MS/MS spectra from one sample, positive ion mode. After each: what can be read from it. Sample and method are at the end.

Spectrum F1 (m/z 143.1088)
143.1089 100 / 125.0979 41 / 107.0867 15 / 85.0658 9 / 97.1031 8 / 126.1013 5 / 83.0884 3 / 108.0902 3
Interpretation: Losses from the precursor: H2O to 125.0979, 2 H2O to 107.0867, CH2O2 to 97.1031. No formula scored well. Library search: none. RT 1.0 min.

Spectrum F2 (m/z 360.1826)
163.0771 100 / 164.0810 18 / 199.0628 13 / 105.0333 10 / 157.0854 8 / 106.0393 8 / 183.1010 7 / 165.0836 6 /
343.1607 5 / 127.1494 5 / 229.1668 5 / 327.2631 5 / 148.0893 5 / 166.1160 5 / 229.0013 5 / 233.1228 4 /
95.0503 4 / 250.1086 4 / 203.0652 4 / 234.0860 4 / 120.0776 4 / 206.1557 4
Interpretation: Tentative composition C20H26NO5+. This scan alone may not settle the call. Some main peaks are unassigned, so the spectrum may be mixed. RT 1.3 min.

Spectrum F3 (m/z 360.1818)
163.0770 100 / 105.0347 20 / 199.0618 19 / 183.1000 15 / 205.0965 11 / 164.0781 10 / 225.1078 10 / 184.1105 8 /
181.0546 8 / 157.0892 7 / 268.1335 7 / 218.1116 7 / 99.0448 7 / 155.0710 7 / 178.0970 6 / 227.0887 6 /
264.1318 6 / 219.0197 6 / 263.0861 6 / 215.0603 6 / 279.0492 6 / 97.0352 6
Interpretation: The ion is C20H26NO5+. Some main peaks are unassigned, so the spectrum may be mixed. RT 1.1 min.

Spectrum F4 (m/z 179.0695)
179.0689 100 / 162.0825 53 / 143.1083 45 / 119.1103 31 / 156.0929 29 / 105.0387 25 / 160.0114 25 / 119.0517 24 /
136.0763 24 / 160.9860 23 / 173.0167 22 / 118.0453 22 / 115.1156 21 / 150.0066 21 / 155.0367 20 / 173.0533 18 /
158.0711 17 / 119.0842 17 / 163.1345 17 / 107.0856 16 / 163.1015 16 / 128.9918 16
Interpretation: Fragments with one fitting formula: 119.0842 C9H11+, 107.0856 C8H11+. No formula scored well. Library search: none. RT 1.3 min.

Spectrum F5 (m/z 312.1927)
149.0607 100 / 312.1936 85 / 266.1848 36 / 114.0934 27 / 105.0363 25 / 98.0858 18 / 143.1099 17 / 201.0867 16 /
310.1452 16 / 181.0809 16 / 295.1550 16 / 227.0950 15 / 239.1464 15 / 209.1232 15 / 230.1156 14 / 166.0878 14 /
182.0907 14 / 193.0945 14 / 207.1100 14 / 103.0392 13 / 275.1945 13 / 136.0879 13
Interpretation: Losses from the precursor: CH2O2 to 266.1848. Fragments with one fitting formula: 103.0392 C4H7O3+. No formula scored well. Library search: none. RT 1.3 min.

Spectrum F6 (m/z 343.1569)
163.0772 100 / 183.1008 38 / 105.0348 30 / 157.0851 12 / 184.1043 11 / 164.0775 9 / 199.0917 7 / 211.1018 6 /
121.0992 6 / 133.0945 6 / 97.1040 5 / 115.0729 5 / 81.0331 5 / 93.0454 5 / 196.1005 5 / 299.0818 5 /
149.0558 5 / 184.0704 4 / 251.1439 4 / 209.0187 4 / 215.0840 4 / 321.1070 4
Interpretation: The ion is C20H23O5+. This scan alone may not settle the call. Some main peaks are unassigned, so the spectrum may be mixed. RT 0.9 min.

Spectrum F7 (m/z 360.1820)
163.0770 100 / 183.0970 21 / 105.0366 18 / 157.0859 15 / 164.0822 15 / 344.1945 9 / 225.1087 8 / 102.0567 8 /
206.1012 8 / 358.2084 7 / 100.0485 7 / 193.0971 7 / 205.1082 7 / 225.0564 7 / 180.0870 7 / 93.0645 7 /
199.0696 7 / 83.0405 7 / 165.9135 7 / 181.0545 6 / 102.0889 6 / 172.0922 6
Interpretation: Tentative composition C20H26NO5+. Some main peaks are unassigned, so the spectrum may be mixed. RT 1.0 min.

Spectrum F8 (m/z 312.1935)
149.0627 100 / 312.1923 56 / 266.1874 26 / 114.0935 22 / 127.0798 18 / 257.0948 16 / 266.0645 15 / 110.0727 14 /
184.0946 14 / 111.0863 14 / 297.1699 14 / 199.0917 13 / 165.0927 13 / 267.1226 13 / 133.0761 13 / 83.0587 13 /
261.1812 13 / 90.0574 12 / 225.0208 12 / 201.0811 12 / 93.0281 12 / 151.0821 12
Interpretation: Losses from the precursor: CH2O2 to 266.1874. No formula scored well. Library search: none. RT 1.2 min.

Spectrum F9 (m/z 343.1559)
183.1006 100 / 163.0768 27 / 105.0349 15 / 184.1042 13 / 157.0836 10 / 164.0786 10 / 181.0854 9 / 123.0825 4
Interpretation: [M+H]+ of C20H22O5; a weak lead is Di(propylene glycol) dibenzoate, CC(COCC(C)OC(=O)c1ccccc1)OC(=O)c1ccccc1 or something close to it. RT 1.0 min.
Peaks: 181.0854 C10H13O3+; 183.1006 C10H15O3+
Ranked candidates for C20H22O5 [M+H]+: Di(propylene glycol) dibenzoate, CC(COCC(C)OC(=O)c1ccccc1)OC(=O)c1ccccc1: 0.29; 2-(2-benzoyloxypropoxy)propyl benzoate, CC(COC(=O)c1ccccc1)OCC(C)OC(=O)c1ccccc1: 0.20; 3-(3-benzoyloxypropoxy)propyl benzoate, O=C(OCCCOCCCOC(=O)c1ccccc1)c1ccccc1: 0.10; 3-(2-benzoyloxypropoxy)propyl benzoate, CC(COCCCOC(=O)c1ccccc1)OC(=O)c1ccccc1: 0.04; none of these: 0.37

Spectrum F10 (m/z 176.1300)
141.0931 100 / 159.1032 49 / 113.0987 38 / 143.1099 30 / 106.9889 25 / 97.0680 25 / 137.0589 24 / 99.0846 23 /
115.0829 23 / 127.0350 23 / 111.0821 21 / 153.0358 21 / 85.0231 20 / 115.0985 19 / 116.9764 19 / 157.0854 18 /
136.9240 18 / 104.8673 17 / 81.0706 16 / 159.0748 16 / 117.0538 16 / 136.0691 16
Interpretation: Losses from the precursor: NH3 to 159.1032, H2O + NH3 to 141.0931. No formula scored well. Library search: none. RT 1.3 min.

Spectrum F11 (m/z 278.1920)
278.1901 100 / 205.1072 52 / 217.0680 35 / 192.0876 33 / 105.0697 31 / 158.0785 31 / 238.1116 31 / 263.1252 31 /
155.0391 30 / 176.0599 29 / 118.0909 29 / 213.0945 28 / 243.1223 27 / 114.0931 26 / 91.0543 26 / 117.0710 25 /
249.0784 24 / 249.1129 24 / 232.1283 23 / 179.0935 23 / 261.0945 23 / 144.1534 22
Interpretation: Tentative composition C20H24N+. This scan alone may not settle the call. Some main peaks are unassigned, so the spectrum may be mixed. RT 1.3 min.

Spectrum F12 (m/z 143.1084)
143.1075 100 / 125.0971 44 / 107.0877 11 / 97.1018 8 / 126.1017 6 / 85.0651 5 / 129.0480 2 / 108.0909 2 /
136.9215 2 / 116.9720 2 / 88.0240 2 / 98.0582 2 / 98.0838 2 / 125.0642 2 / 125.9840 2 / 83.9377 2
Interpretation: Losses from the precursor: H2O to 125.0971, 2 H2O to 107.0877, CH2O2 to 97.1018. Fragments with one fitting formula: 85.0651 C5H9O+. No formula scored well. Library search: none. RT 0.9 min.

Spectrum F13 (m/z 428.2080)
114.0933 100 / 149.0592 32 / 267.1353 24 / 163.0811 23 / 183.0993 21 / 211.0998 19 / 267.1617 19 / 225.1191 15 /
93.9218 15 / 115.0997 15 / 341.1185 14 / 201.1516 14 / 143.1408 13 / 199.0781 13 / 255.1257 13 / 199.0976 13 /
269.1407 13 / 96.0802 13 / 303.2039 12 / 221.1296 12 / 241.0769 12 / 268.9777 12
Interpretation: Tentative composition C24H30NO6+. This scan alone may not settle the call. Some main peaks are unassigned, so the spectrum may be mixed. RT 1.2 min.

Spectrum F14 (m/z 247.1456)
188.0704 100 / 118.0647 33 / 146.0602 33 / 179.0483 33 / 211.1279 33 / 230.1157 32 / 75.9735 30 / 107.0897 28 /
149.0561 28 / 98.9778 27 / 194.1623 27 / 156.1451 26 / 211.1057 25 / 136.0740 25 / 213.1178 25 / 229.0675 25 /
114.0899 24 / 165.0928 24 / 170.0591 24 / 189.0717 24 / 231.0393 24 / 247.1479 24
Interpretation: Tentatively Hypaphorine, C[N+](C)(C)C(Cc1c[nH]c2ccccc12)C(=O)O (C14H19N2O2, [M]+). Some main peaks are unassigned, so the spectrum may be mixed. RT 1.3 min.

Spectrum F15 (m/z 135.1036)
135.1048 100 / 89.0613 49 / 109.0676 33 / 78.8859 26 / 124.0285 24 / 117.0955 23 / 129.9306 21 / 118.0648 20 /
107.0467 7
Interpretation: Losses from the precursor: C2H6O to 89.0613. No formula scored well. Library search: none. RT 1.2 min.

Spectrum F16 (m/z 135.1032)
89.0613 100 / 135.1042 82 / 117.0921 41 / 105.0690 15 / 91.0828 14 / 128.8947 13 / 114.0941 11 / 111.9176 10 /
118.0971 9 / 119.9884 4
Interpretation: Losses from the precursor: H2O to 117.0921, C2H6O to 89.0613. Fragments with one fitting formula: 105.0690 C8H9+. No formula scored well. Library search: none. RT 0.9 min.

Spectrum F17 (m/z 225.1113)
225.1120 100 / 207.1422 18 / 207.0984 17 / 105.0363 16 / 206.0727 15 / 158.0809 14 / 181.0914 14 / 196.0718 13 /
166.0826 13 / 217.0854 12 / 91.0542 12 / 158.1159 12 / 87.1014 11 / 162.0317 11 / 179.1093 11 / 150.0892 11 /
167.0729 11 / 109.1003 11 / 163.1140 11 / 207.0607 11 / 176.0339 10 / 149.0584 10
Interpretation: Tentative composition C12H17O4+. This spectrum alone may not be enough to confirm it. RT 1.0 min.

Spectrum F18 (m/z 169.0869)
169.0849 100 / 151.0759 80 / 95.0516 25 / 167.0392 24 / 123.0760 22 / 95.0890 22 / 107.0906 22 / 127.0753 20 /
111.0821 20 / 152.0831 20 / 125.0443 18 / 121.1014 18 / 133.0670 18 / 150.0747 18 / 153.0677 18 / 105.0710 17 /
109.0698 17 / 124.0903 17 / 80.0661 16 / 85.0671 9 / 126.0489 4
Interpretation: The ion is C9H13O3+. This scan alone may not settle the call. RT 1.3 min.

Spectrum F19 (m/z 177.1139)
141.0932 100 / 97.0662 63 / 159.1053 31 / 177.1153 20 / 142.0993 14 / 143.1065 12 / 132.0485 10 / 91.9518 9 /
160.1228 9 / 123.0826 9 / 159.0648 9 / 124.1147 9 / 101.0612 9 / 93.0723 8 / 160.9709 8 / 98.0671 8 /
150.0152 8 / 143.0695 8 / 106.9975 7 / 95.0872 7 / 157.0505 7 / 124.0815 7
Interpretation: Losses from the precursor: 2 H2O to 141.0932. Fragments with one fitting formula: 143.1065 C8H15O2+. No formula scored well. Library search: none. RT 0.9 min.

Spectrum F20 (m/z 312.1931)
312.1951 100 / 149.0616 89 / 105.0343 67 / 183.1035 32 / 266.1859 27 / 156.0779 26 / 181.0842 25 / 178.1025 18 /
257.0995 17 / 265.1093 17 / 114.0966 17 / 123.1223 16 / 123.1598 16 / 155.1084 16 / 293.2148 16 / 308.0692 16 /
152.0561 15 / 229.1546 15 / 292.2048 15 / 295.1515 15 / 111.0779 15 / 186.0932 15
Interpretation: Losses from the precursor: CH2O2 to 266.1859. No formula scored well. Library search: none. RT 1.3 min.

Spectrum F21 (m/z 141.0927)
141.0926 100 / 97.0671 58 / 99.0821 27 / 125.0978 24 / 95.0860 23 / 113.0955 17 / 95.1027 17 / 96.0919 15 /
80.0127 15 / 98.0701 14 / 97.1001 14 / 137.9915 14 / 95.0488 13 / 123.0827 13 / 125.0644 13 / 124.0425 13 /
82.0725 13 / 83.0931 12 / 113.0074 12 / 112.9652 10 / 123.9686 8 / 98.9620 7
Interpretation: Losses from the precursor: C2H2O to 99.0821, CH2O2 to 95.0860. Fragments with one fitting formula: 95.0860 C7H11+. No formula scored well. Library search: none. RT 0.9 min.

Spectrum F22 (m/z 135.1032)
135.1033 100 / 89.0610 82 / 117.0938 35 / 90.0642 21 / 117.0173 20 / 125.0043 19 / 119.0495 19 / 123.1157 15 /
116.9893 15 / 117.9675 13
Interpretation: Losses from the precursor: C2H6O to 89.0610. No formula scored well. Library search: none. RT 1.2 min.

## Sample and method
Source: Homo sapiens
MS platform: maXis
Preparation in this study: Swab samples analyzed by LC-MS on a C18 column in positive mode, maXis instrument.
Study design: Surface skin metabolomics of surfers sampled at different body sites, plus a surfboard sample. Volunteers were each swabbed at nine body sites. The design allows comparison of body sites.
Method: C18 column, positive mode, maXis
Material: skin swab, nose
Dataset: Surferbiome London
Repository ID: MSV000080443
